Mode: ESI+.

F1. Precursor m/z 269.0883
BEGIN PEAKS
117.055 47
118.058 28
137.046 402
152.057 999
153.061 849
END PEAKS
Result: Precursor loses C5H8O4 to 137.046. The ion is C10H13N4O5+. Class: Purine nucleosides. The spectrum may be mixed. It comes off at 270 s. Energy setting: 30.

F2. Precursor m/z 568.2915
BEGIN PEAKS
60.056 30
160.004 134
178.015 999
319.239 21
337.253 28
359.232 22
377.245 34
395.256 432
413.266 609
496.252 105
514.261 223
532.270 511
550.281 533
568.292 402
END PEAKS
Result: Precursor loses H2O to 550.281, 2 H2O to 532.270, 3 H2O to 514.261. [M+Na]+ of C27H47NO8S; best candidate, uncertain: CC(CCC(=O)NC(CO)CS(=O)(=O)O)C1CCC2C3C(O)CC4CC(O)CCC4(C)C3CC(O)C12C. It comes off at 266 s. Energy setting: 30.
Candidates for C27H47NO8S [M+Na]+, with the chance of each: 70% CC(CCC(=O)NC(CO)CS(=O)(=O)O)C1CCC2C3C(O)CC4CC(O)CCC4(C)C3CC(O)C12C; 30% something else

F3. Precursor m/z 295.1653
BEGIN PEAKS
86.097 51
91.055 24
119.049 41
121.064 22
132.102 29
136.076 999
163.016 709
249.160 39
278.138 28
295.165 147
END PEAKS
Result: [M+H]+ of C15H22N2O4; probably H-Tyr-Leu-OH, CC(C)CC(NC(=O)C(N)Cc1ccc(O)cc1)C(=O)O or a near isomer. Class: Carboxylic acids and derivatives. It comes off at 259 s. Energy setting: 30.
Candidates for C15H22N2O4 [M+H]+, with the chance of each: 71% H-Tyr-Leu-OH, CC(C)CC(NC(=O)C(N)Cc1ccc(O)cc1)C(=O)O; 13% H-Tyr-Ile-OH, CCC(C)C(NC(=O)C(N)Cc1ccc(O)cc1)C(=O)O; 16% something else

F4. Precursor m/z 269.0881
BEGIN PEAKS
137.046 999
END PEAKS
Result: Precursor loses C5H8O4 to 137.046. Likely Inosine, O=c1nc[nH]c2c1ncn2C1OC(CO)C(O)C1O (C10H12N4O5, [M+H]+). Class: Purine nucleosides. This scan alone may not settle the call. It comes off at 264 s. Energy setting: 30.
Candidates for C10H12N4O5 [M+H]+, with the chance of each: 75% Inosine, O=c1nc[nH]c2c1ncn2C1OC(CO)C(O)C1O; 3% Allopurinol riboside, OCC1OC(n2ncc3c(O)ncnc32)C(O)C1O; 22% something else

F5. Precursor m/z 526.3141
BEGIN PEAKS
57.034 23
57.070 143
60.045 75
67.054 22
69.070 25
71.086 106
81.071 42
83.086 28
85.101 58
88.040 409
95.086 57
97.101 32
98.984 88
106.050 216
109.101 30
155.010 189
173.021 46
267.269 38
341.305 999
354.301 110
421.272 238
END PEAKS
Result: A weak lead: LPS 18:0, C24H48NO9P, [M+H]+. It comes off at 264 s. Energy setting: 30.

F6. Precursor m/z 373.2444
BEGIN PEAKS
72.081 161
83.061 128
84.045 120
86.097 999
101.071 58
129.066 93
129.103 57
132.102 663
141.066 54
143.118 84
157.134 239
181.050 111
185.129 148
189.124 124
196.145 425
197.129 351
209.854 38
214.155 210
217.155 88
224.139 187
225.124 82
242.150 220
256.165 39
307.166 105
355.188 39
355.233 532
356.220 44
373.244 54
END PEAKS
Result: C17H33N4O5+; most likely C17H32N4O5 as [M+H]+. No structure assigned. It comes off at 275 s. Energy setting: 30.

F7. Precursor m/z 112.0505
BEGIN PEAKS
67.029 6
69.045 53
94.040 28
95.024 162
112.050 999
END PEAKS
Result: Precursor loses NH3 to 95.024, H2O to 94.040, HNCO to 69.045. Fragments: 95.024 C4H3N2O+, 69.045 C3H5N2+. [M+H]+ of C4H5N3O; probably Cytosine, N=c1ccnc(O)[nH]1 or a near isomer. It comes off at 257 s. Energy setting: 30.
Candidates for C4H5N3O [M+H]+, with the chance of each: 23% Cytosine, N=c1ccnc(O)[nH]1; 77% something else

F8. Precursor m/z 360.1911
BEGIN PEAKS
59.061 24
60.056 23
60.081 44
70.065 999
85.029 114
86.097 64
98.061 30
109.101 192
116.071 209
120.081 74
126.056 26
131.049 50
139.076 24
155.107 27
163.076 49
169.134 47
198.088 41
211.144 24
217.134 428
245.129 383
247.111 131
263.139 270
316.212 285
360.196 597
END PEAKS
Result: Low-mass fragments fit 116.071 C5H10NO2+, 109.101 C8H13+, 70.065 C4H8N+. Possible markers: 70.065 (proline immonium). No formula scored well. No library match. It comes off at 268 s. Energy setting: 30.

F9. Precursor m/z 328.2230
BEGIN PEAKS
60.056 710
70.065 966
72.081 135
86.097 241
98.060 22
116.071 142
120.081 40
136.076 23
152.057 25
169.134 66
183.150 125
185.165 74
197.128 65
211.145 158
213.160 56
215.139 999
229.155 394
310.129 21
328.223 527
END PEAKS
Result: Tentatively CCC(C)C(NC(=O)C1CCCN1C(=O)C(N)C(C)C)C(=O)O or a related isomer (C16H29N3O4, [M+H]+). It comes off at 267 s. Energy setting: 30.
Candidates for C16H29N3O4 [M+H]+, with the chance of each: 28% Ile-Pro-Val, CCC(C)C(N)C(=O)N1CCCC1C(=O)NC(C(=O)O)C(C)C; 10% Leu-Pro-Val, CC(C)CC(N)C(=O)N1CCCC1C(=O)NC(C(=O)O)C(C)C; 3% CCC(C)C(NC(=O)C1CCCN1C(=O)C(N)C(C)C)C(=O)O; 59% something else

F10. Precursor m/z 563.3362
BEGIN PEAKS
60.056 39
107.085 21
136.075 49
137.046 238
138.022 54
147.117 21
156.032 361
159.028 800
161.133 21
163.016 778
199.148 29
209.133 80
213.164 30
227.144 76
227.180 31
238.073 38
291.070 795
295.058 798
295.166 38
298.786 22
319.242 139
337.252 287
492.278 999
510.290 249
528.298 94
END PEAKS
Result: Tentatively CC(CCC(=O)NC(CO)CS(=O)(=O)O)C1CCC2C3C(O)CC4CC(O)CCC4(C)C3CC(O)C12C or a related isomer (C27H47NO8S, [M+NH4]+). It comes off at 261 s. Energy setting: 30.

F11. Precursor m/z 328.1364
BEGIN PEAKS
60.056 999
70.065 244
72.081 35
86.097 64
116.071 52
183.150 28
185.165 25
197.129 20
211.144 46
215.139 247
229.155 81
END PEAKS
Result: Low-mass fragments fit 116.071 C5H10NO2+, 86.097 C5H12N+, 70.065 C4H8N+. Possible markers: 70.065 (proline immonium). No formula scored well. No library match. It comes off at 265 s. Energy setting: 30.

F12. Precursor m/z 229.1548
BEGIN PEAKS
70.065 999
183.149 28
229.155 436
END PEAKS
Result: C11H21N2O3+; most likely C11H20N2O3 as [M+H]+. No structure assigned. It comes off at 271 s. Energy setting: 30.
Candidates for C11H20N2O3 [M+H]+, with the chance of each: 25% Pro-ile, CCC(C)C(NC(=O)C1CCCN1)C(=O)O; 75% something else

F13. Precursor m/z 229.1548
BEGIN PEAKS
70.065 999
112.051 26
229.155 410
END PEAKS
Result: Tentatively Pro-ile, CCC(C)C(NC(=O)C1CCCN1)C(=O)O or a related isomer (C11H20N2O3, [M+H]+). Class: Carboxylic acids and derivatives. It comes off at 261 s. Energy setting: 30.
Candidates for C11H20N2O3 [M+H]+, with the chance of each: 38% Pro-ile, CCC(C)C(NC(=O)C1CCCN1)C(=O)O; 62% something else

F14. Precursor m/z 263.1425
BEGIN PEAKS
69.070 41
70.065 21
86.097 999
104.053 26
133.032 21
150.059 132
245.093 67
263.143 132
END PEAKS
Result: C11H23N2O3S+; most likely C11H22N2O3S as [M+H]+. No structure assigned. Class: Carboxylic acids and derivatives. It comes off at 258 s. Energy setting: 30.
Candidates for C11H22N2O3S [M+H]+, with the chance of each: 17% Leu-met, CSCCC(NC(=O)C(N)CC(C)C)C(=O)O; 7% H-Ile-Met-OH, CCC(C)C(N)C(=O)NC(CCSC)C(=O)O; 76% something else

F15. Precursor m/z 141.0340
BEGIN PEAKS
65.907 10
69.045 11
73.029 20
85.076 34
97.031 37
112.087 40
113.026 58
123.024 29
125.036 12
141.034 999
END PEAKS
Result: Precursor loses H2O to 123.024. Low-mass fragments fit 69.045 C3H5N2+. No formula scored well. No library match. It comes off at 270 s. Energy setting: 30.

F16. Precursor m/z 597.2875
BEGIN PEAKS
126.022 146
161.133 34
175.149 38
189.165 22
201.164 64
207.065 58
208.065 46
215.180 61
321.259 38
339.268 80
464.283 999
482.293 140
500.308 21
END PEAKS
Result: Fragment formulas: 339.268 C24H35O+, 201.164 C15H21+, 126.022 C2H8NO3S+. The ion is C26H49N2O9S2+. It comes off at 270 s. Energy setting: 30.

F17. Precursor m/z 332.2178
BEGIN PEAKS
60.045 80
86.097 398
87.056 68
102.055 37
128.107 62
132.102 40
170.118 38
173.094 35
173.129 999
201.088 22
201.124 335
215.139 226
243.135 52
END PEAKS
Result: Main product ions: 173.129 C8H17N2O2+, 86.097 C5H12N+. Tentatively Ser-Ile-Leu, CCC(C)C(NC(=O)C(N)CO)C(=O)NC(CC(C)C)C(=O)O or a related isomer (C15H29N3O5, [M+H]+). It comes off at 276 s. Energy setting: 30.
Candidates for C15H29N3O5 [M+H]+, with the chance of each: 16% Ser-Ile-Ile, CCC(C)C(NC(=O)C(NC(=O)C(N)CO)C(C)CC)C(=O)O; 10% Ser-Ile-Leu, CCC(C)C(NC(=O)C(N)CO)C(=O)NC(CC(C)C)C(=O)O; 4% Ser-Leu-Leu, CC(C)CC(NC(=O)C(CC(C)C)NC(=O)C(N)CO)C(=O)O; 4% Ser-Leu-Ile, CCC(C)C(NC(=O)C(CC(C)C)NC(=O)C(N)CO)C(=O)O; 66% something else

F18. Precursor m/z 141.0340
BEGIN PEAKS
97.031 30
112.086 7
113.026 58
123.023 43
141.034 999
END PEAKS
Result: Reads as aluminium adduct ion (AlC2H10O5+). It comes off at 264 s. Energy setting: 30.

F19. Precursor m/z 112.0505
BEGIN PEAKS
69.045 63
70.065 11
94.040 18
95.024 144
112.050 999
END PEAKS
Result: Precursor loses NH3 to 95.024, H2O to 94.040, HNCO to 69.045. [M+H]+ of C4H5N3O; probably Cytosine, N=c1ccnc(O)[nH]1 or a near isomer. Class: Diazines. It comes off at 262 s. Energy setting: 30.
Candidates for C4H5N3O [M+H]+, with the chance of each: 45% Cytosine, N=c1ccnc(O)[nH]1; 55% something else

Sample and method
Acquired on: Thermo Q Exactive HF hybrid Orbitrap
Study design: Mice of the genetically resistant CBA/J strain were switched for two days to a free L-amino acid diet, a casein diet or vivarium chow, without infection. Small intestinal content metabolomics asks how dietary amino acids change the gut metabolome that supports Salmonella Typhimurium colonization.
Sample: run type: pooled QC; chromatography: HILIC; XBridge BEH Amide (100 x 2.1mm,2.5um); material: Feces
Data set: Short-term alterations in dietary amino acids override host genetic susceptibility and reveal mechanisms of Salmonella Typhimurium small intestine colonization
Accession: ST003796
